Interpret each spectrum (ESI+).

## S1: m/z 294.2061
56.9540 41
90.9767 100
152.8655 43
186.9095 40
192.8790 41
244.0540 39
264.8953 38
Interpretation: Best ion formula, uncertain: C17H28NO3+. Another ion of the same compound would help confirm this. Much of the strong signal is not assigned to this ion. RT = 24.0 min CE 21.

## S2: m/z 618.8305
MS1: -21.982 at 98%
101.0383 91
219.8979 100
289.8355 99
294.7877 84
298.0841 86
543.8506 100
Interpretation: Likely inorganic or metal-containing ion. RT = 24.1 min CE 21.

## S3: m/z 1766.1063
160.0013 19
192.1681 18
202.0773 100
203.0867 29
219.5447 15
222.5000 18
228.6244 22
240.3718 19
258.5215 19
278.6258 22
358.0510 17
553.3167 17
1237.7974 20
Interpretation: Best ion formula, uncertain: C102H157O24+. Much of the strong signal is not assigned to this ion. RT = 24.3 min CE 21.

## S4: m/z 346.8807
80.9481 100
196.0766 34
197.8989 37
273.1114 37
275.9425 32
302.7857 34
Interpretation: Likely inorganic or metal-containing ion. RT = 25.3 min CE 21.

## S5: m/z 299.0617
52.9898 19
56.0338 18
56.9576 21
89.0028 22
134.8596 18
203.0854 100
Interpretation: Best ion formula, uncertain: C20H12OP+. May be an in-source fragment. RT = 24.1 min CE 21.

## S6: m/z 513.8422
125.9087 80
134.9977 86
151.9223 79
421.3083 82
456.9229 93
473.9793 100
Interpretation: Likely inorganic or metal-containing ion. RT = 26.3 min CE 21.

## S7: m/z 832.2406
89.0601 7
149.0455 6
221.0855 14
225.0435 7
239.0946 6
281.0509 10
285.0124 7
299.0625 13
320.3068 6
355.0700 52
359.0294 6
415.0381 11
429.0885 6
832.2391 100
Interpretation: No annotation. RT = 26.5 min CE 21.

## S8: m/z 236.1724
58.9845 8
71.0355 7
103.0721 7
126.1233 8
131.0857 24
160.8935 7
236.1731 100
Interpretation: Best ion formula, uncertain: C15H23O2+. The selected precursor is its M+1 isotope peak. RT = 25.1 min CE 21.

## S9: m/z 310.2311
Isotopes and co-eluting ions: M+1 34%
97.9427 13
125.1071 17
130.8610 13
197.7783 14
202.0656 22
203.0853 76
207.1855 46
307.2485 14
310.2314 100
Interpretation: Best ion formula, uncertain: C17H32N3S+. A better scan would help confirm this. RT = 23.1 min CE 21.

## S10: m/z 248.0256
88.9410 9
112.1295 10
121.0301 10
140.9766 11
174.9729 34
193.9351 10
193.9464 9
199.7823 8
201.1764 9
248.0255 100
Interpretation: Likely inorganic or metal-containing ion. RT = 23.0 min CE 21.

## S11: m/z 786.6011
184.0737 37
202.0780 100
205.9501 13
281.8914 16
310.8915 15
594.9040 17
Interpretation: Best ion formula, uncertain: C44H85NO8P+. Class: Glycerophospholipids. RT = 25.6 min CE 21.
Peaks:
  184.0737 = C5H15NO4P+

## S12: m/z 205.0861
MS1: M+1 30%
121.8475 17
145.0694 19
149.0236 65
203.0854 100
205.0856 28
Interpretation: Best ion formula, uncertain: C12H13O3+. A better scan would help confirm this. RT = 24.4 min CE 21.

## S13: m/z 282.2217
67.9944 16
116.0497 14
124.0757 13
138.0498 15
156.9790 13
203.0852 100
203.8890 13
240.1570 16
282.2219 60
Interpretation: Unassigned. RT = 26.3 min CE 21.

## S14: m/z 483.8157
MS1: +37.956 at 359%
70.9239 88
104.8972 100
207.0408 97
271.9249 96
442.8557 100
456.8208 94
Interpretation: Likely inorganic or metal-containing ion. RT = 23.1 min CE 21.

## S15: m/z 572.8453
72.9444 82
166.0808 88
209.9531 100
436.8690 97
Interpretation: Likely inorganic or metal-containing ion. RT = 22.9 min CE 21.

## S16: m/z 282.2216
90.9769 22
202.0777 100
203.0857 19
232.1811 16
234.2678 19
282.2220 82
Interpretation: Best ion formula, uncertain: C20H28N+. Much of the strong signal is not assigned to this ion. RT = 23.9 min CE 21.

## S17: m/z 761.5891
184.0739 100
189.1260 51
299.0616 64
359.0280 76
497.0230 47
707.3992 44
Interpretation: Best ion formula, uncertain: C42H83NO8P+. The selected precursor is its M+1 isotope peak. RT = 25.4 min CE 21.

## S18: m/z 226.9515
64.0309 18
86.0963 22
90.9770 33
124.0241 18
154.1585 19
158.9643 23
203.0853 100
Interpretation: Unassigned. RT = 24.1 min CE 21.

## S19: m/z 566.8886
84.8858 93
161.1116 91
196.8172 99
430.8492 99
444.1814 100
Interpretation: Likely inorganic or metal-containing ion. RT = 26.3 min CE 21.

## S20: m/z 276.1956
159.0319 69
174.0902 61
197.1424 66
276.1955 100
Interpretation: Best ion formula, uncertain: C17H26NO2+. Another ion of the same compound would help confirm this. RT = 23.5 min CE 21.

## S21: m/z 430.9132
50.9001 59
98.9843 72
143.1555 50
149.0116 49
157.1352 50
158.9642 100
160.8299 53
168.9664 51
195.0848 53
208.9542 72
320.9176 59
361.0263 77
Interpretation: Likely inorganic or metal-containing ion. The spectrum may be mixed. RT = 24.1 min CE 21.

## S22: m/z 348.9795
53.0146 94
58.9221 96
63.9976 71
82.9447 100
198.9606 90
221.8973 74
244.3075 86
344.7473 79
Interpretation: Likely inorganic or metal-containing ion. RT = 24.8 min CE 21.

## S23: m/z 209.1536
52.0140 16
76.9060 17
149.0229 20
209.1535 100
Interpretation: Best ion formula, uncertain: C13H21O2+. The spectrum may be mixed. RT = 25.0 min CE 21.

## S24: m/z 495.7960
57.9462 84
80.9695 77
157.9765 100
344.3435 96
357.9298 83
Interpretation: Likely inorganic or metal-containing ion. RT = 23.6 min CE 21.

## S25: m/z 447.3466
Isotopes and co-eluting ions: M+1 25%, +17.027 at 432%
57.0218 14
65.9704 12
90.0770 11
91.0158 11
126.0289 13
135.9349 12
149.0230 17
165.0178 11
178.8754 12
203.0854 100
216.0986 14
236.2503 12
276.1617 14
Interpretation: Best ion formula, uncertain: C28H47O4+. RT = 23.0 min CE 21.

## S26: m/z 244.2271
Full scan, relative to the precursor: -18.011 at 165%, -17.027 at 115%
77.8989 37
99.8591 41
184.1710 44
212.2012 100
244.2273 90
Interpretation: Ion formula C14H30NO2+; adduct and structure open. RT = 25.7 min CE 21.

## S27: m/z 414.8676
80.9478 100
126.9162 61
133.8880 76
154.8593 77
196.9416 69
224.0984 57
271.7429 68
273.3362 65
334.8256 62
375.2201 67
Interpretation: Likely inorganic or metal-containing ion. The spectrum may be mixed. RT = 26.1 min CE 21.

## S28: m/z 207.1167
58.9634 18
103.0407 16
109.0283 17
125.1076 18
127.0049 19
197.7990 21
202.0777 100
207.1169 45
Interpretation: Not annotated. The spectrum may be mixed. RT = 25.1 min CE 21.

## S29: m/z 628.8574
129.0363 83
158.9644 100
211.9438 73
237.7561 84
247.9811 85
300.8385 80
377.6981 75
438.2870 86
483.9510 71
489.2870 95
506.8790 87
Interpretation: Likely inorganic or metal-containing ion. RT = 25.0 min CE 21.

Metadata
Source: Homo sapiens; human cytomegalovirus
Instrument: Thermo Orbitrap Exploris 240
Run details: material: cultured primary fibroblast cells; treatment: HCMV infection with vehicle (water); method: positive mode, reversed phase C18; strain: primary human foreskin fibroblasts (HFF); time: 72 hours post infection; dna synthesis inhibtor: H20 Time
Title: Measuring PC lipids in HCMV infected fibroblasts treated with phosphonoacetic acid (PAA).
